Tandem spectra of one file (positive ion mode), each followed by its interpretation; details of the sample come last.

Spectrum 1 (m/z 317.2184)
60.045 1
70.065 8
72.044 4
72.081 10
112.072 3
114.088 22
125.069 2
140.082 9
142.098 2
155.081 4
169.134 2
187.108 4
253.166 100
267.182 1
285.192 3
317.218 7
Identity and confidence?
Candidate ion formulas, none certain: C14H29N4O4+ (39% of fragment height). By mass alone: 72.081 C4H10N+. RT = 6.9 min

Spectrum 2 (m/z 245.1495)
70.065 27 C4H8N+
84.080 7 C5H10N+
86.095 4
112.072 100
125.069 13
126.089 5
129.100 5
130.085 8 C6H12NO2+
143.118 4 C7H15N2O+
153.102 2
154.086 4
172.097 45 C8H14NO3+ loss of C3H7NO
181.097 98 C9H13N2O2+ loss of C2H8O2
186.112 2
189.123 15 C8H17N2O3+ loss of C3H4O
227.079 6
227.139 11 C11H19N2O3+ loss of H2O
245.149 9 C11H21N2O4+ precursor
Annotation?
Ion C11H21N2O4+, likely [M+H]+ of C11H20N2O4; structure open. Estimated probability 0.75. RT = 6.9 min

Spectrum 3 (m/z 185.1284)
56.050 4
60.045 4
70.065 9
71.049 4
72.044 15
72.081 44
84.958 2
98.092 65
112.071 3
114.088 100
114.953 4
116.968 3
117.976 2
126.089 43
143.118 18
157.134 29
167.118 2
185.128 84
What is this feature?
Ion formula probably C9H17N2O2+. This spectrum alone may not be enough to confirm it. Much of the strong signal is not assigned to this ion. RT = 6.9 min

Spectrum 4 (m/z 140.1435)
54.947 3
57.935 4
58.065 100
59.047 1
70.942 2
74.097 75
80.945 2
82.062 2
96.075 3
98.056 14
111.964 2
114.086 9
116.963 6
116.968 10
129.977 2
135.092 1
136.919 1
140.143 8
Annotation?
Ion formula probably C9H18N+. Another ion of the same compound would help confirm this. Estimated probability 0.78. RT = 7.3 min

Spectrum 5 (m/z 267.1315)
70.065 2 C4H8N+
72.081 2 C4H10N+
84.080 3 C5H10N+
86.095 1 C5H12N+
98.056 1
100.071 6
112.108 2
114.088 1
116.067 1
129.137 2
134.059 2 C8H8NO+
152.071 6 C8H10NO2+
176.055 3
184.073 2
194.079 5 C8H13NNaO3+ loss of C3H7NO
203.079 27
249.122 2
267.131 100 C11H20N2NaO4+ precursor
Identity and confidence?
Ion C11H20N2NaO4+, likely [M+Na]+ of C11H20N2O4; structure open. Another ion of the same compound would help confirm this. Estimated probability 0.72. RT = 6.9 min

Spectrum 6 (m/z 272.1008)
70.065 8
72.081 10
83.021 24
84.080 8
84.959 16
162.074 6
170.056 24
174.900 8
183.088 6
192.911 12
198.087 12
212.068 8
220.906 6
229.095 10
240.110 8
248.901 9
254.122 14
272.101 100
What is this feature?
The ion is C12H15N3NaO3+. This scan alone may not settle the call. RT = 7.3 min

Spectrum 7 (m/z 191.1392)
55.055 2
58.029 2
59.049 2
70.065 93 C4H8N+
72.081 2
84.080 21 C5H10N+
85.064 11 C5H9O+
100.071 2
105.958 6
110.092 2
120.042 2
122.094 4
127.085 100
146.060 8
149.953 2
149.961 2
159.113 10 C7H15N2O2+ loss of CH4O
167.977 3
Identity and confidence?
Ion formula probably C8H19N2O3+. Another ion of the same compound would help confirm this. Estimated probability 0.78. RT = 7.1 min

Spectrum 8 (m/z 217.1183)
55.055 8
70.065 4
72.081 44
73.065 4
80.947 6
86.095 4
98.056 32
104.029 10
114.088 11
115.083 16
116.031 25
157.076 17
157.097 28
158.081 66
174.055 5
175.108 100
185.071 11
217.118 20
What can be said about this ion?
Ion formula probably C9H17N2O4+. Another ion of the same compound would help confirm this. RT = 7.4 min

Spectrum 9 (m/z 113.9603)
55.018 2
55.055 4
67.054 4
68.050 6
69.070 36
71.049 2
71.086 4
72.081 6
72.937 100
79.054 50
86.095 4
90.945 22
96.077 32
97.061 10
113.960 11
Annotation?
No confident match or formula. RT = 6.9 min

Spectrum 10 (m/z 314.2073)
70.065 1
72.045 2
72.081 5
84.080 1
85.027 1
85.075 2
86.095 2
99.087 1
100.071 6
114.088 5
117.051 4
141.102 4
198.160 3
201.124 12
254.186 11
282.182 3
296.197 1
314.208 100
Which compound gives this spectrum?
Ion formula probably C15H28N3O4+. Another ion of the same compound would help confirm this. RT = 7.0 min

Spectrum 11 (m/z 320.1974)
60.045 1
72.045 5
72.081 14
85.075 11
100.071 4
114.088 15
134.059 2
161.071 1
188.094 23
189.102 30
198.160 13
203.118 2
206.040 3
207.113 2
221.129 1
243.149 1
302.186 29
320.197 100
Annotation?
Neutral losses: H2O to 302.186. By mass alone: 134.059 C8H8NO+. RT = 7.1 min

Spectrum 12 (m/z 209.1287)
58.065 1
67.054 1
69.070 1
70.065 2 C4H8N+
72.081 1
84.080 2 C5H10N+
86.095 2 C5H12N+
93.066 1
107.081 1
124.110 1
149.060 1
149.107 39 C9H13N2+ loss of C2H4O2
150.063 2
163.123 2 C10H15N2+ loss of CH2O2
177.102 1
181.097 1
191.118 32 C11H15N2O+ loss of H2O
209.129 100 C11H17N2O2+ precursor
Annotation?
The ion is C11H17N2O2+. This scan alone may not settle the call. Estimated probability 0.98. RT = 7.3 min

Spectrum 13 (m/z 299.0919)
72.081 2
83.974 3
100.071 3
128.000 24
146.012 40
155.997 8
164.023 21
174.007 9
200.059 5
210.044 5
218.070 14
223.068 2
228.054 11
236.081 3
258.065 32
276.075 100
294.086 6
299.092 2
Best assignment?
Likely metal adduct ion. Estimated probability 0.68. RT = 6.9 min

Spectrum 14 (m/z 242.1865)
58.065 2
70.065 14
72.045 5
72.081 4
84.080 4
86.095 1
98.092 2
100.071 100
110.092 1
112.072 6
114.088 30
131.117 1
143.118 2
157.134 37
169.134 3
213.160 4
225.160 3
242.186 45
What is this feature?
The ion is C12H24N3O2+. This scan alone may not settle the call. Much of the strong signal is not assigned to this ion. RT = 7.3 min

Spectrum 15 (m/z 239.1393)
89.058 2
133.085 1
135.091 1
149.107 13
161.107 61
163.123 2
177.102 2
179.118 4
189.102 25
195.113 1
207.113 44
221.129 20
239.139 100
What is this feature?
Neutral losses: H2O to 221.129, CH4O to 207.113. RT = 7.2 min

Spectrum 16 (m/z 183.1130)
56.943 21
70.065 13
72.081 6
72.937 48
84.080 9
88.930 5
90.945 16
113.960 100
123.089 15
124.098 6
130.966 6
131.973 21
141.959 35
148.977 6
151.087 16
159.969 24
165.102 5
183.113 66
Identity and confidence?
Likely inorganic or metal-containing ion. Estimated probability 0.80. RT = 7.5 min

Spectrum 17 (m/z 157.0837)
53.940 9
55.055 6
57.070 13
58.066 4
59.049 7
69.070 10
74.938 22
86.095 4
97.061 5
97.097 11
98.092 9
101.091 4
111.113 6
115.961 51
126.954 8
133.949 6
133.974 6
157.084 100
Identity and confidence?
Not annotated. RT = 7.5 min

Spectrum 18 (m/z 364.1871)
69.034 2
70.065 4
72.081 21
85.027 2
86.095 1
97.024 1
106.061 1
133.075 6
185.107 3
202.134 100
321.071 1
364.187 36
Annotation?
Candidate ion formulas, none certain: C18H26N3O5+ (49% of fragment height). Neutral losses: C6H10O5 to 202.134. By mass alone: 133.075 C8H9N2+. RT = 7.2 min

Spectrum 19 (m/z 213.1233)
70.065 7 C4H8N+
84.080 5 C5H10N+
109.072 1
111.088 2
112.083 3
113.055 2
123.089 7
124.098 2
125.105 3
135.091 1
151.087 38 C8H11N2O+ loss of C2H6O2
151.123 3
163.087 1
169.097 95 C8H13N2O2+ loss of C2H4O
181.097 2
181.133 2
195.113 1
213.123 100 C10H17N2O3+ precursor
What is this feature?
Ion C10H17N2O3+, likely [M+H]+ of C10H16N2O3; structure open. Estimated probability 0.81. RT = 7.0 min

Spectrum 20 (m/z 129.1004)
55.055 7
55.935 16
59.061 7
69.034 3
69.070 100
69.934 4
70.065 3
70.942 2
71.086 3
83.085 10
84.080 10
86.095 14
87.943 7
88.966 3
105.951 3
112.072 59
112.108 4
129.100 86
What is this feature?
Neutral losses: HNCO to 86.095. By mass alone: 83.085 C6H11+. RT = 7.3 min

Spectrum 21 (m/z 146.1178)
51.959 1
55.055 2
69.070 15 C5H9+ loss of C2H7NO2
72.081 12 C4H10N+ loss of C3H6O2
73.029 6 C3H5O2+ loss of C4H11N
75.992 1
80.909 3
86.095 100 C5H12N+ loss of C2H4O2
93.887 1
100.108 4
106.080 1
117.873 1
118.965 1
135.098 2
146.118 3 C7H16NO2+ precursor
What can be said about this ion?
The ion is C7H16NO2+. This scan alone may not settle the call. Estimated probability 0.97. RT = 7.1 min

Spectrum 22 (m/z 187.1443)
55.935 8
60.045 4
69.070 5 C5H9+
72.045 10 C3H6NO+
72.081 3
86.095 93 C5H12N+
105.930 3
116.948 7
117.956 3
118.965 9
128.105 86
128.949 5
145.134 100 C7H17N2O+ loss of C2H2O
163.940 6
169.134 3
181.951 3
185.071 3
187.144 42 C9H19N2O2+ precursor
What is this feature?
[M+H]+ of C9H18N2O2, probably N-(5-acetamidopentyl)acetamide, CC(=O)NCCCCCNC(C)=O. This scan alone may not settle the call. Estimated probability 0.86. RT = 7.5 min.
Structure candidates for C9H18N2O2 [M+H]+, most likely first: N-(5-acetamidopentyl)acetamide, CC(=O)NCCCCCNC(C)=O: 0.86 | none of these: 0.14

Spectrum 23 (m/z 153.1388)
69.070 3
70.065 3
70.942 6
82.065 4 C5H8N+ loss of C4H9N
84.080 100 C5H10N+ loss of C4H7N
93.067 4
95.082 3
96.077 4
97.061 8
107.044 5
107.081 5
109.097 3
111.964 7
124.074 10
124.110 11
126.126 4
135.116 4
153.139 33 C9H17N2+ precursor
Best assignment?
Ion formula probably C9H17N2+. Estimated probability 0.85. RT = 7.2 min

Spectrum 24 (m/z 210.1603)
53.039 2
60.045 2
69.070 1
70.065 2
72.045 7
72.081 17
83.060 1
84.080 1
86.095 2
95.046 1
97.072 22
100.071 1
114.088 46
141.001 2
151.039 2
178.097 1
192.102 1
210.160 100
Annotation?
The ion is C11H20N3O+. This scan alone may not settle the call. RT = 7.0 min

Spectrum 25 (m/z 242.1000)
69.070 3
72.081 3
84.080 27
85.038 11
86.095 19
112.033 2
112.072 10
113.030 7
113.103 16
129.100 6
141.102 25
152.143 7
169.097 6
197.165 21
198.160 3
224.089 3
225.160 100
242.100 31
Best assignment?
The ion is C9H17NNaO5+. RT = 7.0 min

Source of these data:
Organism or sample type: Caenorhabditis elegans
MS platform: Q Exactive HF
Study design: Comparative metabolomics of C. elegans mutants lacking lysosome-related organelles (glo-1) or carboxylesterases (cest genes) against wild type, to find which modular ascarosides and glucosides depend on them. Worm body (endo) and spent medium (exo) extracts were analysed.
Genotype: cest-33 mutant
Material: worm body (endo-metabolome)
Method: positive ion mode
Project: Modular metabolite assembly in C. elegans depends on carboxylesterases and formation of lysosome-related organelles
